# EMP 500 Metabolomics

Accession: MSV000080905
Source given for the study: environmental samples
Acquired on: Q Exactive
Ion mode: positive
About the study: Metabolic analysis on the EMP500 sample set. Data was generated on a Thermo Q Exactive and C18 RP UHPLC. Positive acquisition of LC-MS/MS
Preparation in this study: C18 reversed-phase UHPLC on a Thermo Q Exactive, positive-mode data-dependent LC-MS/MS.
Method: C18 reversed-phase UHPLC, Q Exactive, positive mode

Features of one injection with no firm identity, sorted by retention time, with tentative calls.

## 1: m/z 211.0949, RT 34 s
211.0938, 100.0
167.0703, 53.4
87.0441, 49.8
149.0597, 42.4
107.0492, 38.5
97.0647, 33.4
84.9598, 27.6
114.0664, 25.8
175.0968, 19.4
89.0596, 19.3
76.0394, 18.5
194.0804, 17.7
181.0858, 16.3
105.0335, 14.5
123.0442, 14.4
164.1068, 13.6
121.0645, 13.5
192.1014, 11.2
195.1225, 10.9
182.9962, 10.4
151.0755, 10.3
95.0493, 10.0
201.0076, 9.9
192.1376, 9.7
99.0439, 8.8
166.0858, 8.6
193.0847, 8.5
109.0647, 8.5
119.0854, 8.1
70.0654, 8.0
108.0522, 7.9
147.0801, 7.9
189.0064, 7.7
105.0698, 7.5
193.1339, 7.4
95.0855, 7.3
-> Precursor loses H2O to 193.0847, CH2O2 + H2O to 147.0801. Fragments with one fitting formula: 123.0442 C7H7O2+, 119.0854 C9H11+, 107.0492 C7H7O+, 105.0698 C8H9+, 95.0855 C7H11+, 95.0493 C6H7O+, 89.0596 C4H9O2+, 87.0441 C4H7O2+, 76.0394 C2H6NO2+, 70.0654 C4H8N+. No confident formula. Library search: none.

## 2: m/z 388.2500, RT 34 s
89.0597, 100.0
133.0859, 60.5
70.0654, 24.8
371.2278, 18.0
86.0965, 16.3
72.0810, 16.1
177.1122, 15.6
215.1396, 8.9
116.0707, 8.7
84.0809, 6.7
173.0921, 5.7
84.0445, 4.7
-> Fragments with one fitting formula: 173.0921 C7H13N2O3+, 133.0859 C6H13O3+, 116.0707 C5H10NO2+, 89.0597 C4H9O2+, 86.0965 C5H12N+, 84.0809 C5H10N+, 72.0810 C4H10N+, 70.0654 C4H8N+. Tentative formulas, best first: C20H38NO4S+ (72% of fragment height). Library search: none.

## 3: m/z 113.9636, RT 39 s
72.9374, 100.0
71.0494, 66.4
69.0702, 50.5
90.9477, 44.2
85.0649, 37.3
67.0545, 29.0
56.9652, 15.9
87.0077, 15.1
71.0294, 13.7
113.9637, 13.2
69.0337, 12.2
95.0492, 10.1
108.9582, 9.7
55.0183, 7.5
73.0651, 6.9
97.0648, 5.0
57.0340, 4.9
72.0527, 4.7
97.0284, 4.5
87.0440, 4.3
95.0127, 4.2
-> Likely iron adduct ion: FeC2H4NO+. This scan alone may not settle the call. (p = 0.80)

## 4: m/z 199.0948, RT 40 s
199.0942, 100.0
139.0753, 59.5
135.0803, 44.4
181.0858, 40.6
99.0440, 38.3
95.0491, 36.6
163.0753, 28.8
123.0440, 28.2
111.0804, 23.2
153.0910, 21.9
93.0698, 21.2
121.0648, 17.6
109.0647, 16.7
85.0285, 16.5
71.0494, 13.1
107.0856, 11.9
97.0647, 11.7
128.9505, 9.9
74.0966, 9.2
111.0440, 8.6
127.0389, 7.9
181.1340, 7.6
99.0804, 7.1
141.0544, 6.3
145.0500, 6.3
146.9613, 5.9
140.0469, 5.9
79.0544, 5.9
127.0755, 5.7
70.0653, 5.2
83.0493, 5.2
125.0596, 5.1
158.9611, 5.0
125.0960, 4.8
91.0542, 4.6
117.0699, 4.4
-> Fragments with one fitting formula: 127.0755 C7H11O2+, 121.0648 C8H9O+, 107.0856 C8H11+, 99.0804 C6H11O+, 93.0698 C7H9+, 91.0542 C7H7+, 85.0285 C4H5O2+, 83.0493 C5H7O+, 79.0544 C6H7+, 71.0494 C4H7O+, 70.0653 C4H8N+. No confident formula. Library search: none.

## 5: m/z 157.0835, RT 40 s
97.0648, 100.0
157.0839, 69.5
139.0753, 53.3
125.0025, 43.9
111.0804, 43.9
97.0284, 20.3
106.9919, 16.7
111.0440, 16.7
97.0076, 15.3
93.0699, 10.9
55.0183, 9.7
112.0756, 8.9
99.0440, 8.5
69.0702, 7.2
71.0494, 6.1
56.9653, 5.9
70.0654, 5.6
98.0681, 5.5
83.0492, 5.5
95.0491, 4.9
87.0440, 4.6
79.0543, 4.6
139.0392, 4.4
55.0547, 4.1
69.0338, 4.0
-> Tentative composition C6H14NaO3+. This scan alone may not settle the call.

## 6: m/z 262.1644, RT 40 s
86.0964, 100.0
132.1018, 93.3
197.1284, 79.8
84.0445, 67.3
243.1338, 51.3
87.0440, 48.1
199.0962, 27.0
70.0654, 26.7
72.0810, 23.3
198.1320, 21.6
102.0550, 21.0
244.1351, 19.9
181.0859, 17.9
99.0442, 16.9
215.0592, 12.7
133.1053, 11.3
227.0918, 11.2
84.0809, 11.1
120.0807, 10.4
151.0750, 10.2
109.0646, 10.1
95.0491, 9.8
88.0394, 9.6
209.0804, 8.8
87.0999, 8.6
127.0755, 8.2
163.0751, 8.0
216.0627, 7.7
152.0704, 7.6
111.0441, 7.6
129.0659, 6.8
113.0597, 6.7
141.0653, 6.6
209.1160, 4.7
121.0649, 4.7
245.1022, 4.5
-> The ion is C12H24NO5+. This scan alone may not settle the call. (p = 0.94).
Annotated peaks: 199.0962 C10H15O4+; 181.0859 C10H13O3+; 163.0751 C10H11O2+; 151.0750 C9H11O2+; 127.0755 C7H11O2+; 121.0649 C8H9O+; 113.0597 C6H9O2+; 111.0441 C6H7O2+; 109.0646 C7H9O+; 99.0442 C5H7O2+; 95.0491 C6H7O+; 87.0440 C4H7O2+

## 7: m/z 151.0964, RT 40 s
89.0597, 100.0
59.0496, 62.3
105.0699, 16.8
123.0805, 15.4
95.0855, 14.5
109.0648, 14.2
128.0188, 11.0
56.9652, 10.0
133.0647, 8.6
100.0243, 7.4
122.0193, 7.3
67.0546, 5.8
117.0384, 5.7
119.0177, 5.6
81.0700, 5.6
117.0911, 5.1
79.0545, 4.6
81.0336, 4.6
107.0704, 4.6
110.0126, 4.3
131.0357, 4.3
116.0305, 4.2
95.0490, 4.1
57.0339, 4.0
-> C6H15O4+; most likely C6H14O4 as [M+H]+. No structure assigned. (p = 0.90).
Annotated peaks: 107.0704 C4H11O3+; 89.0597 C4H9O2+; 81.0336 C5H5O+; 79.0545 C6H7+; 67.0546 C5H7+; 59.0496 C3H7O+; 57.0339 C3H5O+
Possible structures for C6H14O4 [M+H]+ (probability): Triethylene glycol, OCCOCCOCCO 0.30; none of these 0.70

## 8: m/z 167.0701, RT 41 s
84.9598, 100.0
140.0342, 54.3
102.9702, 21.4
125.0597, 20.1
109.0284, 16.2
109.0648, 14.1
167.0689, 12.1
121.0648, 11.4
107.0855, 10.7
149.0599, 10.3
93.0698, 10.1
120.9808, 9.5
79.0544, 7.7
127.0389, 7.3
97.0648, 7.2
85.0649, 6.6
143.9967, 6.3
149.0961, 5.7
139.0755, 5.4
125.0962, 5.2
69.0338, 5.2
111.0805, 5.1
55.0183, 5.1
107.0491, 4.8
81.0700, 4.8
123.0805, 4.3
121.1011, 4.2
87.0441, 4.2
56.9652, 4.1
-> C9H11O3+; most likely C9H10O3 as [M+H]+. No structure assigned. Much of the strong signal is not assigned to this ion.

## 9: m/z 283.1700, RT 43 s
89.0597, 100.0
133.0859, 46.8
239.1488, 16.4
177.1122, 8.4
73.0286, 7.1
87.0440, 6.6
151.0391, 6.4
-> Fragments with one fitting formula: 133.0859 C6H13O3+, 89.0597 C4H9O2+, 87.0440 C4H7O2+, 73.0286 C3H5O2+. No confident formula. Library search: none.

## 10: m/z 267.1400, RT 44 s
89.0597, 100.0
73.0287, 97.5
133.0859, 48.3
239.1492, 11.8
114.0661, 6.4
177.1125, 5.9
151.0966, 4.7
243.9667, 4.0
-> Fragments with one fitting formula: 89.0597 C4H9O2+, 73.0287 C3H5O2+. No confident formula. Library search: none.

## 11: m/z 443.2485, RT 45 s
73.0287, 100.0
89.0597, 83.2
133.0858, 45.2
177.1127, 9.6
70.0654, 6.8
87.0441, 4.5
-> C19H39O11+; most likely C19H38O11 as [M+H]+. No structure assigned. (p = 0.76).
Annotated peaks: 177.1127 C8H17O4+; 133.0858 C6H13O3+; 89.0597 C4H9O2+; 87.0441 C4H7O2+; 73.0287 C3H5O2+
Possible structures for C19H38O11 [M+H]+ (probability): O=COCCOCCOCCOCCOCCOCCOCCOCCOCCO (in silico) 0.17; O=C(O)CCOCCOCCOCCOCCOCCOCCOCCOCCO 0.05; none of these 0.78

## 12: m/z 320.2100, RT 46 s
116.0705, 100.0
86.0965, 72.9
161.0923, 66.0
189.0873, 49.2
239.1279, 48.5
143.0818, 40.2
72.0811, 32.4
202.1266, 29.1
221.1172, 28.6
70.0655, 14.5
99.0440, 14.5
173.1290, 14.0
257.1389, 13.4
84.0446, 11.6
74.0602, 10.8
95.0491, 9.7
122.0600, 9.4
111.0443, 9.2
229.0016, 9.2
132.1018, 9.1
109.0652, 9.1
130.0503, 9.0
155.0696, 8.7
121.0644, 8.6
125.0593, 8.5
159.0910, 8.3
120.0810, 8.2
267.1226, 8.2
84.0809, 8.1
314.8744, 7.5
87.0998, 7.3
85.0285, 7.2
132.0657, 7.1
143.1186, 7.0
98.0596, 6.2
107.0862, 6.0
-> Fragments with one fitting formula: 159.0910 C10H11N2+, 143.1186 C7H15N2O+, 120.0810 C8H10N+, 116.0705 C5H10NO2+, 111.0443 C6H7O2+, 109.0652 C7H9O+, 107.0862 C8H11+, 95.0491 C6H7O+, 86.0965 C5H12N+, 85.0285 C4H5O2+, 84.0809 C5H10N+, 84.0446 C4H6NO+, 74.0602 C3H8NO+, 72.0811 C4H10N+, 70.0655 C4H8N+. No confident formula. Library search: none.

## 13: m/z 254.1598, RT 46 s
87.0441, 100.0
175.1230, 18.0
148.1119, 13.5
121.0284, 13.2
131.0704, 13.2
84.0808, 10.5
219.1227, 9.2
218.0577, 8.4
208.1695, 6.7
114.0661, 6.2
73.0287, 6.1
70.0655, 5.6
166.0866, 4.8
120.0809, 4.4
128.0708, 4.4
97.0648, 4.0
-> Tentative composition C10H24NO6+. (p = 0.65).
Annotated peaks: 219.1227 C10H19O5+; 166.0866 C9H12NO2+; 131.0704 C6H11O3+; 121.0284 C7H5O2+; 97.0648 C6H9O+; 87.0441 C4H7O2+; 73.0287 C3H5O2+

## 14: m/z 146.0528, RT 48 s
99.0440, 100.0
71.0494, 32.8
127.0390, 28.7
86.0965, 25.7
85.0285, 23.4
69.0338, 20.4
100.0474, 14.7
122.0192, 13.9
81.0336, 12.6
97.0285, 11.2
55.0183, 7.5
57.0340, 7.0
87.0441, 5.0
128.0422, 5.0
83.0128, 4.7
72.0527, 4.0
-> Fragments with one fitting formula: 71.0494 C4H7O+, 69.0338 C4H5O+. No confident formula. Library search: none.

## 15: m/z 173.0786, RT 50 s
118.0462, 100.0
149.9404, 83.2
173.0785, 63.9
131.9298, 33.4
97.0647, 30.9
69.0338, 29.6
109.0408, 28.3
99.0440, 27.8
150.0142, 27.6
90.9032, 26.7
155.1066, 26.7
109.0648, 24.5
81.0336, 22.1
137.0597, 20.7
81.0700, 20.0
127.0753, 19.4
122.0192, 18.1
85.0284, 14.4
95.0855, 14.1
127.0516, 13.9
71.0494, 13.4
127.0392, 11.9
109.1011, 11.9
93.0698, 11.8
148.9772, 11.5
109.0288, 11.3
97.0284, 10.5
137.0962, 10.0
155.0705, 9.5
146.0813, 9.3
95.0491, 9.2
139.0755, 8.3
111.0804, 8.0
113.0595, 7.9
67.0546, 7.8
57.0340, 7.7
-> Tentative composition C6H14NaO4+. Much of the strong signal is not assigned to this ion.

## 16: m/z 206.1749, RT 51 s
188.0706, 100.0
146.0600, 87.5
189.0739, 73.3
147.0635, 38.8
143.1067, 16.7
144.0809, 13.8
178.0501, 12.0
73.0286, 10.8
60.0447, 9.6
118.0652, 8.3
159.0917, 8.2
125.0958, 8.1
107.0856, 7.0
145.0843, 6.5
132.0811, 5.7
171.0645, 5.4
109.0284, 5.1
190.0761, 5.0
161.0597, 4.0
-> Tentative composition C10H24NO3+. This scan alone may not settle the call. Much of the strong signal is not assigned to this ion.
